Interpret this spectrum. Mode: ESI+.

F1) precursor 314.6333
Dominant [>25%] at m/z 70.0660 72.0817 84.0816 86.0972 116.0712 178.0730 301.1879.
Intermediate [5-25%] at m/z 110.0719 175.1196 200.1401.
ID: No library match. No confident formula. Small ions: 86.0972 C5H12N+, 84.0816 C5H10N+, 72.0817 C4H10N+, 70.0660 C4H8N+. It comes off at 7.6 min.

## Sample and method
Sample origin: Mus musculus
MS platform: Q-Exactive
Study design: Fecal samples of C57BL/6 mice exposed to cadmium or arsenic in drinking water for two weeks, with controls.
Time: 2 weeks exposure
Medium: drinking water
Strain: C57BL/6
Material: feces
Method: nanoLC Q-Exactive positive DDA
Data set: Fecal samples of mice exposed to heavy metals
